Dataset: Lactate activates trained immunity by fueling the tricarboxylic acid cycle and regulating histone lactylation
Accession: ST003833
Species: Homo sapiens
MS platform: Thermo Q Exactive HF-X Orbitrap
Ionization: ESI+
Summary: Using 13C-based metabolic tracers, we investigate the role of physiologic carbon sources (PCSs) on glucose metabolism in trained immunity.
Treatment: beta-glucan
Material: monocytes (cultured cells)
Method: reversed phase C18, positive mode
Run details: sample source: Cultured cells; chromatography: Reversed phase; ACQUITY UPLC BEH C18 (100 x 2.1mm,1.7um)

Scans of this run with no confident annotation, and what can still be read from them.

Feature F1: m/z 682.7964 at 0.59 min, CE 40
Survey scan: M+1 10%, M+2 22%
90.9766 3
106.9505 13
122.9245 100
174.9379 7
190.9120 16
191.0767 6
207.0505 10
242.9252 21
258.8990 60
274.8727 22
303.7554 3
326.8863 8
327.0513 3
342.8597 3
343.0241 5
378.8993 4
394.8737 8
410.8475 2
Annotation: Likely inorganic or metal-containing ion.

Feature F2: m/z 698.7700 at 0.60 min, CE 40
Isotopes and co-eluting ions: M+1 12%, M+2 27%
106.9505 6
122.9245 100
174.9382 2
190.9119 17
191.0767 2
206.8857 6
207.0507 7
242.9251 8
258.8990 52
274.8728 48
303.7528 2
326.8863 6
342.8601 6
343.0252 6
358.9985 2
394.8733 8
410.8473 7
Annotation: Likely inorganic or metal-containing ion.

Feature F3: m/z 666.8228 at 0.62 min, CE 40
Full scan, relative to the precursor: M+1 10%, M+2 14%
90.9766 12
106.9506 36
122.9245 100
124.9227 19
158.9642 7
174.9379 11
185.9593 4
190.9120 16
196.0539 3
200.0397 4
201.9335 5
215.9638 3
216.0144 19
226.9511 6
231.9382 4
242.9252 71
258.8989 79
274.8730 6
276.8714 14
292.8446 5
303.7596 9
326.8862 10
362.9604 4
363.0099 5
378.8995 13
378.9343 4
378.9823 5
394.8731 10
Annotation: Likely inorganic or metal-containing ion.

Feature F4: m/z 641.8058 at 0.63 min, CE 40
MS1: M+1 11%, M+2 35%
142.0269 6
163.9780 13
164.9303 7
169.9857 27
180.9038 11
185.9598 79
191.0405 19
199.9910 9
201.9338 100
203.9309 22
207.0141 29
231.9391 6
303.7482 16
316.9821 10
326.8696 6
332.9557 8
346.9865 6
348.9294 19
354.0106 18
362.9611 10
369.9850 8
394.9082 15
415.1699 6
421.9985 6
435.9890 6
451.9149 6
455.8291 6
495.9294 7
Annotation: Likely inorganic or metal-containing ion.

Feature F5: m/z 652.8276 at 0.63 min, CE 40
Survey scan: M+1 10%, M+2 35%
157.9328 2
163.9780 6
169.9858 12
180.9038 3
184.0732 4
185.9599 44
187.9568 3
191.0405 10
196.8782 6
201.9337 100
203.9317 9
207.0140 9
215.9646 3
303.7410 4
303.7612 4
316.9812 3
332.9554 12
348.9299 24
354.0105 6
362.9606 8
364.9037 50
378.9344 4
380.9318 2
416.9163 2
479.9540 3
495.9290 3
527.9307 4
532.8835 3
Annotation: Likely inorganic or metal-containing ion.

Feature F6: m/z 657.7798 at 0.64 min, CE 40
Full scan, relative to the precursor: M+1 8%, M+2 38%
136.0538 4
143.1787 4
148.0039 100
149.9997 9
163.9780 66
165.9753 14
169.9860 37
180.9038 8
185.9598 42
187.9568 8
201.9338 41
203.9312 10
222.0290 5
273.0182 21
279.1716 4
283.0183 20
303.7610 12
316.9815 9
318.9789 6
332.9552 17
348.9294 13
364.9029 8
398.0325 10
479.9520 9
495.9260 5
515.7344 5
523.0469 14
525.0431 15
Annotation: Likely inorganic or metal-containing ion.

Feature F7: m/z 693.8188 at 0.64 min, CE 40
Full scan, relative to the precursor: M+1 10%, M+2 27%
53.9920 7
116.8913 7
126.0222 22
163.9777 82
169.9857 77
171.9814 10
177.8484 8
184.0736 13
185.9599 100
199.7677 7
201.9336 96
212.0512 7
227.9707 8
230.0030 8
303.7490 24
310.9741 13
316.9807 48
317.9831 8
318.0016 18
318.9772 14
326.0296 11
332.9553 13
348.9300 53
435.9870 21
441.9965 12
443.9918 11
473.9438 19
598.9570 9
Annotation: Likely inorganic or metal-containing ion.

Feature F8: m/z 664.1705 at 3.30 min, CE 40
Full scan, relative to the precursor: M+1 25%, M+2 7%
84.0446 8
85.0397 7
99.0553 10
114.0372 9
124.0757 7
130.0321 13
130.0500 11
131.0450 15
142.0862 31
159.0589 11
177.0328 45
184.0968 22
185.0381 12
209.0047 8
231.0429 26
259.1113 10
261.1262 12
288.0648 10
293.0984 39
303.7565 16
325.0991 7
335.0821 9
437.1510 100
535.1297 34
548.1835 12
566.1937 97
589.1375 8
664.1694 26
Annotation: Losses from the precursor: H3PO4 to 566.1937, C5H7NO3 to 535.1297. By mass alone: 130.0500 C5H8NO3+, 124.0757 C7H10NO+, 99.0553 C4H7N2O+, 85.0397 C3H5N2O+, 84.0446 C4H6NO+.
